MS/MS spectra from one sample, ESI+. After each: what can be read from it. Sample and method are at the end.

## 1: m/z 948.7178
71.0856	22 [C5H11+]
73.0648	10 [C4H9O+]
83.0855	5 [C6H11+]
85.1011	18 [C6H13+]
87.0440	17 [C4H7O2+]
89.0596	100 [C4H9O2+]
97.1011	7 [C7H13+]
111.1168	4 [C8H15+]
117.0909	13 [C6H13O2+]
130.0862	10
131.0703	5 [C6H11O3+]
133.0858	56 [C6H13O3+]
175.0963	4
177.1120	23 [C8H17O4+]
221.1383	4 [C10H21O5+]
341.3412	5 [C22H45O2+]
385.3677	4
948.7275	11 [precursor]
Result: Likely formula C48H98O16 ([M+NH4]+, ion C48H102NO16+). RT = 9.2 min.
Structure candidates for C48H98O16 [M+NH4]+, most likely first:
- CCCCCCCCCCCCCCCCCCOCCOCCOCCOCCOCCOCCOCCOCCOCCOCCOCCOCCOCCOCCOCCO 0.48
- none of these 0.52

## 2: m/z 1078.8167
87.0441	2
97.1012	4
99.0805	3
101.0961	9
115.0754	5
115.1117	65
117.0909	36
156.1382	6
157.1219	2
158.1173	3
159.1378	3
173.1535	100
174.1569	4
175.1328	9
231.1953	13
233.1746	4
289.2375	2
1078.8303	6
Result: Fragments with one fitting formula: 173.1535 C10H21O2+, 156.1382 C9H18NO+, 117.0909 C6H13O2+, 115.1117 C7H15O+, 101.0961 C6H13O+. RT = 9.3 min

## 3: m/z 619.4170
57.0701	2 [C4H9+]
59.0494	2 [C3H7O+]
67.0543	2 [C5H7+]
71.0491	2 [C4H7O+]
71.0854	2 [C5H11+]
81.0700	3 [C6H9+]
83.0854	2 [C6H11+]
89.0596	2
95.0855	4 [C7H11+]
97.1011	2 [C7H13+]
109.1011	4 [C8H13+]
173.1174	2 [C9H17O3+]
195.0993	2 [C9H16NaO3+]
321.1670	6 [C16H26NaO5+]
321.2397	4 [C18H34NaO3+]
447.3075	8 [C25H44NaO5+]
531.3645	6 [C30H52NaO6+ (loss of C4H8O2)]
619.4174	100 [precursor]
Result: Best ion formula, uncertain: C34H60NaO8+. RT = 9.2 min

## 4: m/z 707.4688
57.0338	5 [C3H5O+]
57.0702	3 [C4H9+]
59.0494	35 [C3H7O+]
83.0856	3 [C6H11+]
87.0441	7 [C4H7O2+]
95.0855	3 [C7H11+]
99.0804	3 [C6H11O+]
115.0753	6 [C6H11O2+]
117.0910	9 [C6H13O2+]
175.1331	4 [C9H19O3+]
184.0730	3
211.0942	5 [C9H16NaO4+]
225.1091	4 [C10H18NaO4+]
227.1274	3 [C12H19O4+]
451.2302	5 [C22H36NaO8+]
505.3469	3
519.3659	8
707.4739	100 [precursor]
Result: Best ion formula, uncertain: C38H68NaO10+. RT = 9.2 min

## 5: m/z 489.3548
57.0699	2
59.0492	2
89.0592	2
233.1146	100 [C12H18NaO3+]
234.1177	7
274.1410	6
489.3562	60 [precursor]
Result: Likely formula C28H50O5 ([M+Na]+, ion C28H50NaO5+). RT = 9.2 min

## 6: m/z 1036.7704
73.0648	9 [C4H9O+]
83.0855	4 [C6H11+]
85.1012	16 [C6H13+]
87.0440	18 [C4H7O2+]
89.0596	100 [C4H9O2+]
97.1011	7 [C7H13+]
111.1168	4
117.0909	13 [C6H13O2+]
130.0863	9
131.0704	5 [C6H11O3+]
133.0858	56 [C6H13O3+]
161.1171	3
175.0964	3
177.1120	21 [C8H17O4+]
221.1380	4
341.3414	5 [C22H45O2+]
1019.7463	3
1036.7832	10 [precursor]
Result: Likely formula C52H106O18 ([M+NH4]+, ion C52H110NO18+). RT = 9.1 min.
Structure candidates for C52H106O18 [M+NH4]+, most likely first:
- CCCCCCCCCCCCCCCCCCOCCOCCOCCOCCOCCOCCOCCOCCOCCOCCOCCOCCOCCOCCOCCOCCOCCO 0.48
- none of these 0.52

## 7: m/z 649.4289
57.0701	5 [C4H9+]
59.0494	12 [C3H7O+]
67.0542	3 [C5H7+]
69.0698	4 [C5H9+]
71.0856	6 [C5H11+]
73.0648	8 [C4H9O+]
81.0698	4 [C6H9+]
83.0853	2 [C6H11+]
85.1009	4 [C6H13+]
89.0595	8
95.0855	5 [C7H11+]
97.1009	3 [C7H13+]
109.1011	4 [C8H13+]
117.0908	3 [C6H13O2+]
133.0853	4
199.1328	12 [C11H19O3+]
477.3192	3
649.4272	100 [precursor]
Result: Best ion formula, uncertain: C35H62NaO9+. RT = 9.2 min

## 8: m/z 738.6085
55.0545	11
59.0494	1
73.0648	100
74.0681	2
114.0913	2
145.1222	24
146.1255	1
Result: Formula candidates: C40H84NO10+, score 0.71. Assuming C40H84NO10+: fragments: 145.1222 C8H17O2+, 73.0648 C4H9O+, 55.0545 C4H7+. RT = 9.2 min

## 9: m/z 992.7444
71.0855	20 [C5H11+]
73.0648	10 [C4H9O+]
83.0855	5 [C6H11+]
85.1011	20 [C6H13+]
87.0440	21 [C4H7O2+]
89.0596	100 [C4H9O2+]
97.1011	8 [C7H13+]
111.1166	5 [C8H15+]
117.0909	13 [C6H13O2+]
130.0863	9
131.0701	5 [C6H11O3+]
133.0858	57 [C6H13O3+]
177.1120	22 [C8H17O4+]
221.1376	4 [C10H21O5+]
341.3412	5 [C22H45O2+]
385.3657	4
975.7174	4
992.7565	14 [precursor]
Result: [M+NH4]+ of C50H102O17; a weak lead is CCCCCCCCCCCCCCCCCCOCCOCCOCCOCCOCCOCCOCCOCCOCCOCCOCCOCCOCCOCCOCCOCCO or something close to it. RT = 9.2 min.
Structure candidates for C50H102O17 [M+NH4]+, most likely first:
- CCCCCCCCCCCCCCCCCCOCCOCCOCCOCCOCCOCCOCCOCCOCCOCCOCCOCCOCCOCCOCCOCCO 0.52
- CC(C)CCCCCCCCCCCCCCCOCCOCCOCCOCCOCCOCCOCCOCCOCCOCCOCCOCCOCCOCCOCCOCCO 0.04
- none of these 0.44

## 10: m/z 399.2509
55.0545	25 [C4H7+]
57.0701	60 [C4H9+ (piece *CCCC)]
71.0856	16 [C5H11+]
81.0698	14 [C6H9+]
83.0855	31 [C6H11+]
85.1011	11 [C6H13+]
95.0854	23 [C7H11+]
97.1012	10 [C7H13+]
101.0962	38 [C6H13O+ (piece *CCOCCCC)]
109.1013	18 [C8H13+]
115.9640	20
117.9598	21
143.0105	10 [C2H8O5P+]
199.0731	100 [C6H16O5P+]
299.1618	43 [C12H28O6P+ (piece *OP(=O)(OCCOCCCC)OCCOCCCC)]
309.2791	11
311.2941	41
372.2070	53
Result: Likely Tri(butoxyethyl)phosphate, CCCCOCCOP(=O)(OCCOCCCC)OCCOCCCC (C18H39O7P, [M+H]+). Likely class: Organic phosphoric acids and derivatives. RT = 9.2 min.
Structure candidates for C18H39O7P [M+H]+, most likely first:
- Tri(butoxyethyl)phosphate, CCCCOCCOP(=O)(OCCOCCCC)OCCOCCCC 0.89
- none of these 0.11

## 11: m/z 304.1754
58.0654	2
67.0543	2
69.0335	3
69.0700	2
81.0699	4 [C6H9+]
91.0541	6 [C7H7+]
93.0698	3
95.0854	4 [C7H11+]
107.0854	3
109.1011	3
113.0596	100 [C6H9O2+]
114.0630	3
121.1011	5 [C9H13+]
123.1167	1
135.1167	7 [C10H15+]
149.1323	4
163.1481	2
212.2372	4
Result: [M+NH4]+ of C14H22O6; best candidate, uncertain: C=C(C)C(=O)OCCOCCOCCOC(=O)C(=C)C. RT = 9.3 min.
Structure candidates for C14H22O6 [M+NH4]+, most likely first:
- C=C(C)C(=O)OCCOCCOCCOC(=O)C(=C)C 0.68
- none of these 0.32

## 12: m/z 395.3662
57.0702	13 [C4H9+]
69.0699	13 [C5H9+]
71.0855	14 [C5H11+]
81.0699	31 [C6H9+]
83.0855	10 [C6H11+]
85.1012	11 [C6H13+]
95.0855	20 [C7H11+]
105.0699	10 [C8H9+]
107.0854	11 [C8H11+]
109.1012	12 [C8H13+]
133.1011	23 [C10H13+]
145.1011	35 [C11H13+]
147.1167	22 [C11H15+]
159.1167	34 [C12H15+]
161.1323	9 [C12H17+]
173.1324	14 [C13H17+]
213.1637	9 [C16H21+]
395.3677	100 [precursor]
Result: Likely formula C29H50O2 ([M+H-2H2O]+, ion C29H47+). Likely class: Steroids and steroid derivatives. RT = 9.3 min

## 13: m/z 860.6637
69.0699	4
71.0856	26 [C5H11+]
73.0648	10 [C4H9O+]
83.0855	5 [C6H11+]
85.1011	19 [C6H13+]
87.0440	13 [C4H7O2+]
89.0596	100 [C4H9O2+]
97.1012	8 [C7H13+]
107.0703	3
111.1169	4 [C8H15+]
117.0909	11 [C6H13O2+]
130.0862	10
131.0702	4
133.0859	57 [C6H13O3+]
161.1169	3
177.1120	22 [C8H17O4+]
221.1380	4
341.3408	5 [C22H45O2+]
Result: [M+NH4]+ of C44H90O14; a weak lead is CCCCCCCCCCCCCCCCCCOCCOCCOCCOCCOCCOCCOCCOCCOCCOCCOCCOCCOCCO or something close to it. Likely class: Organooxygen compounds. RT = 9.2 min.
Structure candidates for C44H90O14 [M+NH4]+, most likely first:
- CCCCCCCCCCCCCCCCCCOCCOCCOCCOCCOCCOCCOCCOCCOCCOCCOCCOCCOCCO 0.58
- none of these 0.42

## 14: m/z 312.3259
57.0701	9 [C4H9+]
69.0701	2 [C5H9+]
71.0855	5 [C5H11+]
73.0285	4
81.0700	2 [C6H9+]
83.0854	3 [C6H11+]
85.1013	3 [C6H13+]
88.0756	7 [C4H10NO+]
89.0595	2
91.0542	14
95.0854	3 [C7H11+]
97.1013	2 [C7H13+]
102.0913	4 [C5H12NO+]
109.1015	2 [C8H13+]
149.0232	6
230.1405	2
270.2792	2 [C17H36NO+ (loss of C3H6)]
312.3266	100 [precursor]
Result: The ion is C20H42NO+. RT = 9.2 min

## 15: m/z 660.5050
57.0701	27 [C4H9+]
71.0855	25 [C5H11+]
81.0698	22 [C6H9+]
83.0854	28 [C6H11+]
89.0596	28
95.0855	23 [C7H11+]
97.1011	59 [C7H13+]
107.0854	20 [C8H11+]
125.0960	88 [C8H13O+]
189.1120	100 [C9H17O4+]
227.1275	82 [C12H19O4+]
245.1381	28 [C12H21O5+]
313.2733	37 [C19H37O3+]
369.2265	69
387.2373	71 [C20H35O7+]
455.3726	38 [C27H51O5+]
483.3676	62 [C28H51O6+]
625.4667	61 [C36H65O8+ (loss of H2O + NH3)]
Result: Best ion formula, uncertain: C36H70NO9+. RT = 9.1 min

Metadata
Source given for the study: built environment
Instrument: Q Exactive
Method: C18 positive ESI Q Exactive Plus
Extract: 50% ethanol
Surface location: garbage_can
Material: metal surface swab
Setting: research building
Title: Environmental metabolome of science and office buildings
